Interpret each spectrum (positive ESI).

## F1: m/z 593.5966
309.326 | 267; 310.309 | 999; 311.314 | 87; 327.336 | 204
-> [M+H]+ of C38H76N2O2; probably CCCCCCCCCCCCCCCCCC(=O)NCCNC(=O)CCCCCCCCCCCCCCCCC or a near isomer. Likely class: Fatty Acyls. Eluted at 10.4 min.
Peaks:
- 327.336 = C20H43N2O+
- 310.309 = C20H40NO+
- 309.326 = C20H41N2+
Structure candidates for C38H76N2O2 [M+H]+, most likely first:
- CCCCCCCCCCCCCCCCCC(=O)NCCNC(=O)CCCCCCCCCCCCCCCCC (75%)
- other (25%)

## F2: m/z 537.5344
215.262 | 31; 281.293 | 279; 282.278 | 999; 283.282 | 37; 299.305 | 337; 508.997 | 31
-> [M+H]+ of C34H68N2O2; probably N-[2-(hexadecanoylamino)ethyl]hexadecanamide, CCCCCCCCCCCCCCCC(=O)NCCNC(=O)CCCCCCCCCCCCCCC or a near isomer. Likely class: Fatty Acyls. Eluted at 10.2 min.
Peaks:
- 299.305 = C18H39N2O+
- 282.278 = C18H36NO+
Structure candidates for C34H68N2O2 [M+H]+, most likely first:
- N-[2-(hexadecanoylamino)ethyl]hexadecanamide, CCCCCCCCCCCCCCCC(=O)NCCNC(=O)CCCCCCCCCCCCCCC (72%)
- 2-hexyl-N-[2-(2-hexyldecanoylamino)ethyl]decanamide, CCCCCCCCC(CCCCCC)C(=O)NCCNC(=O)C(CCCCCC)CCCCCCCC (4%)
- other (24%)

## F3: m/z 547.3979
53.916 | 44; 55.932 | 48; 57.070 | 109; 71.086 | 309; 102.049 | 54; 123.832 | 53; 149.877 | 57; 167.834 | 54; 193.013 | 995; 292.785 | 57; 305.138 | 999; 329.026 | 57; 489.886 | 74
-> C33H55O6+; most likely C33H54O6 as [M+H]+. No structure assigned. Likely class: Benzene and substituted derivatives. Eluted at 10.2 min.
Peaks:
- 305.138 = C17H21O5+
- 193.013 = C9H5O5+
- 71.086 = C5H11+
- 57.070 = C4H9+
Structure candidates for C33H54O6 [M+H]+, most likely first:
- Tris(2-ethylhexyl)trimellitate, CCCCC(CC)COC(=O)c1ccc(C(=O)OCC(CC)CCCC)c(C(=O)OCC(CC)CCCC)c1 (30%)
- tris(6-methylheptyl) benzene-1,2,4-tricarboxylate, CC(C)CCCCCOC(=O)c1ccc(C(=O)OCCCCCC(C)C)c(C(=O)OCCCCCC(C)C)c1 (12%)
- trioctyl benzene-1,2,4-tricarboxylate, CCCCCCCCOC(=O)c1ccc(C(=O)OCCCCCCCC)c(C(=O)OCCCCCCCC)c1 (11%)
- tris(2-ethylhexyl) benzene-1,2,3-tricarboxylate, CCCCC(CC)COC(=O)c1cccc(C(=O)OCC(CC)CCCC)c1C(=O)OCC(CC)CCCC (4%)
- tris(6-methylheptyl) benzene-1,2,3-tricarboxylate, CC(C)CCCCCOC(=O)c1cccc(C(=O)OCCCCCC(C)C)c1C(=O)OCCCCCC(C)C (4%)
- other (39%)

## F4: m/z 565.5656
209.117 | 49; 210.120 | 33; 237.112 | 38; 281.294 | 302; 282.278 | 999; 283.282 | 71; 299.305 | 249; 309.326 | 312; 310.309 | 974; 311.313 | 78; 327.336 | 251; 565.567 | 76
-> [M+H]+ of C36H72N2O2; probably N-[2-(hexadecanoylamino)ethyl]octadecanamide, CCCCCCCCCCCCCCCCCC(=O)NCCNC(=O)CCCCCCCCCCCCCCC or a near isomer. Likely class: Fatty Acyls. Eluted at 10.4 min.
Peaks:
- 565.567 = C36H73N2O2+ (precursor)
- 327.336 = C20H43N2O+
- 310.309 = C20H40NO+
- 309.326 = C20H41N2+
- 299.305 = C18H39N2O+
- 282.278 = C18H36NO+
- 281.294 = C18H37N2+
Structure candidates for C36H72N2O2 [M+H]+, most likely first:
- N-[2-(hexadecanoylamino)ethyl]octadecanamide, CCCCCCCCCCCCCCCCCC(=O)NCCNC(=O)CCCCCCCCCCCCCCC (73%)
- other (27%)

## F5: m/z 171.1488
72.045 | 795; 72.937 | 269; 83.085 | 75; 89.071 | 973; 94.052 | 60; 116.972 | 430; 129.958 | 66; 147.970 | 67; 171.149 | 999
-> Tentatively 3-Cyclohexyl-1,1-dimethylurea, CN(C)C(=O)NC1CCCCC1 (C9H18N2O, [M+H]+). Eluted at 10.4 min.
Peaks:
- 171.149 = C9H19N2O+ (precursor)
- 89.071 = C3H9N2O+ (C6H10 lost)
- 83.085 = C6H11+ (C3H8N2O lost)
- 72.045 = C3H6NO+ (C6H13N lost)
Structure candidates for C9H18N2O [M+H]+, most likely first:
- 3-Cyclohexyl-1,1-dimethylurea, CN(C)C(=O)NC1CCCCC1 (58%)
- other (42%)

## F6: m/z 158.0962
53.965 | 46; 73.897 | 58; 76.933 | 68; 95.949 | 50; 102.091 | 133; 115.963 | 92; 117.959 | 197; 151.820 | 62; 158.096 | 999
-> Likely inorganic or metal-containing ion. A better scan would help confirm this. Eluted at 10.5 min.

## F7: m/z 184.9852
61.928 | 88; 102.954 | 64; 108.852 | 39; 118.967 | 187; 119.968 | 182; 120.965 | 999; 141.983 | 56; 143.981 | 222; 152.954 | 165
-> Likely inorganic or metal-containing ion. Eluted at 10.1 min.

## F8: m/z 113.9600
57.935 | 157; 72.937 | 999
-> Likely inorganic or metal-containing ion. A better scan would help confirm this. Eluted at 10.1 min.

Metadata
Source: Mus musculus
MS platform: Q Exactive
Study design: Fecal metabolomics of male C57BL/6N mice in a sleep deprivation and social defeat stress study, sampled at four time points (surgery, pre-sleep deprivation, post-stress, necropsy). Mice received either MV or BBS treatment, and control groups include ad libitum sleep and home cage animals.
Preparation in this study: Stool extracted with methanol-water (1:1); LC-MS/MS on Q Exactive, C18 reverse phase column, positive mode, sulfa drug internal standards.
Sleep: sleep deprivation
Method: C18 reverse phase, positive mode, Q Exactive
Strain: C57BL/6N
Time: pre sleep deprivation
Latitude and longitude as deposited: 42.06 N, 87.67 W
Material: stool
Treatment: MV
Extract: methanol-water (1:1)
Dataset: ONR Primary - Stool
MassIVE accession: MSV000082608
